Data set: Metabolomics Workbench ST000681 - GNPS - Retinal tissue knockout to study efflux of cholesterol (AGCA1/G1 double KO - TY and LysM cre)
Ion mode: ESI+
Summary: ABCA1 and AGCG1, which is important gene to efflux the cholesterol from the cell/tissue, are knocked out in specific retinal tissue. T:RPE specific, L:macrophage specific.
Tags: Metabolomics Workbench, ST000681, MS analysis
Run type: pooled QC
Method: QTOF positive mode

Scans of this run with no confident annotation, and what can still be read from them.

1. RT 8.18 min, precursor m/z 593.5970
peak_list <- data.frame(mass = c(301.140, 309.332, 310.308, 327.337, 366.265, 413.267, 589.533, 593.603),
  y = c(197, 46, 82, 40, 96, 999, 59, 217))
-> Ion formula probably C38H77N2O2+. Some main peaks are unassigned, so the spectrum may be mixed.

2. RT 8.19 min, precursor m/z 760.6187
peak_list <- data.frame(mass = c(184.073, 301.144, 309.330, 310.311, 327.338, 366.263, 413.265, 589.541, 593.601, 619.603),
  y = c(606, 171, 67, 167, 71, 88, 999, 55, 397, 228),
  label = c("C5H15NO4P+", NA, NA, "C20H40NO+", NA, "C21H36NO4+", "C19H42O7P+", NA, NA, "C41H79O3+"))
-> Ion formula probably C43H87NO7P+. Class: Glycerophospholipids.

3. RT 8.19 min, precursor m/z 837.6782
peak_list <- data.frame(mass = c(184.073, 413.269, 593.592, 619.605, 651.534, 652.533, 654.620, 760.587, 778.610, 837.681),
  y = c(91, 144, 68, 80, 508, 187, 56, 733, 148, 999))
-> Ion formula probably C47H95N2NaO6P+.

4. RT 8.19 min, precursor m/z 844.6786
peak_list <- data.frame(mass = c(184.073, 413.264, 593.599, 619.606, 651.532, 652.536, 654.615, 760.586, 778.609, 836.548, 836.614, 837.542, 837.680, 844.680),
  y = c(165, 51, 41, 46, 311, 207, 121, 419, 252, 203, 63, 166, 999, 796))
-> Ion formula probably C48H95NO8P+.

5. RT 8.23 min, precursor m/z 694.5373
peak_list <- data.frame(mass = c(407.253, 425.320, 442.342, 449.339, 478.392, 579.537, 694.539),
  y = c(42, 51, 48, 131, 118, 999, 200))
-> Composition C37H77NO8P+; not identified further.

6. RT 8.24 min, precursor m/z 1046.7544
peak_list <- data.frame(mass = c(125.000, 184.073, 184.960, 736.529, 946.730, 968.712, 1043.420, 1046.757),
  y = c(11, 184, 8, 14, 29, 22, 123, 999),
  label = c("C2H6O4P+", "C5H15NO4P+", NA, NA, NA, "C58H99NO8P+ loss of C6H6", NA, "C64H105NO8P+ precursor"))
-> C64H105NO8P+; most likely C64H104NO8P as [M+H]+. No structure assigned.

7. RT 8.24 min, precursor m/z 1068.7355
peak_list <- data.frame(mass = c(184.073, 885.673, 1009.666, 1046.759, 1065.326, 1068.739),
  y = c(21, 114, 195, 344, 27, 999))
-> Ion formula probably C64H104NNaO8P+.

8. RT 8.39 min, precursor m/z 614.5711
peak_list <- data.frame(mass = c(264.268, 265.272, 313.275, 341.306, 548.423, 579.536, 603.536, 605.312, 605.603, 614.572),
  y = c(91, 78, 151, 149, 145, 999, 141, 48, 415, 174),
  label = c("C18H34N+", NA, "C19H37O3+", "C21H41O3+", NA, "C37H71O4+ loss of H2O + NH3", NA, NA, NA, "C37H76NO5+ precursor"))
-> Ion formula probably C37H76NO5+.

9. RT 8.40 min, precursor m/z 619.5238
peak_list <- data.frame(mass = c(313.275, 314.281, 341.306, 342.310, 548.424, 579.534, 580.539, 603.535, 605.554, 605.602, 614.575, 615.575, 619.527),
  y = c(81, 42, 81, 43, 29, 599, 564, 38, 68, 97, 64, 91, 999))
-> Composition C37H72NaO5+; not identified further. Another ion of the same compound would help confirm this.

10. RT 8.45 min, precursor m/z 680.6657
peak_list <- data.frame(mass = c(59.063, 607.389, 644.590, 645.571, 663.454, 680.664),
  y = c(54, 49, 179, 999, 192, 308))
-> Reads as inorganic or metal-containing ion. This scan alone may not settle the call.

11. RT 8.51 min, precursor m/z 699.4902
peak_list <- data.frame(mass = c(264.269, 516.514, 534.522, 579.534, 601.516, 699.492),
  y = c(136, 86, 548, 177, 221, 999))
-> Composition C37H73NaO8P+; not identified further. Another ion of the same compound would help confirm this.

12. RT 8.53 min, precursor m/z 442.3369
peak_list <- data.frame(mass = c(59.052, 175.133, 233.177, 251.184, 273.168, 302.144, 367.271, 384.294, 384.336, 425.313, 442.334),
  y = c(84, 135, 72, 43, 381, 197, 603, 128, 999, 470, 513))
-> Mass differences fit NH3 to 425.313.

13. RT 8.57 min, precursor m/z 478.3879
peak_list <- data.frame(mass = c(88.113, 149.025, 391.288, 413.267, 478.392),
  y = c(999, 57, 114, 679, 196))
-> Composition C29H52NO4+; not identified further. This scan alone may not settle the call.

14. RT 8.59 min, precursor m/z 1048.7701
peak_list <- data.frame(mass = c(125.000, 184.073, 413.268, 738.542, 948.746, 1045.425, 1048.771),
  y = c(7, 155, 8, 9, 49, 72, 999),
  label = c("C2H6O4P+", "C5H15NO4P+", NA, "C42H77NO7P+", NA, NA, "C64H107NO8P+ precursor"))
-> Ion formula probably C64H107NO8P+.

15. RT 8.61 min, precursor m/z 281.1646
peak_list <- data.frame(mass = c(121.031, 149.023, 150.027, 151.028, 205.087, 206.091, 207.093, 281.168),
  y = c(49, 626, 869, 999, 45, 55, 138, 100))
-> Ion formula probably C16H23O4+. What was isolated is the M+2 isotope of that ion.

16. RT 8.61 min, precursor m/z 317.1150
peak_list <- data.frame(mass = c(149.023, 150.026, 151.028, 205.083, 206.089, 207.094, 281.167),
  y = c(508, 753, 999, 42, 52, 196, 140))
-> Composition C16H22KO4+; not identified further. Some main peaks are unassigned, so the spectrum may be mixed.
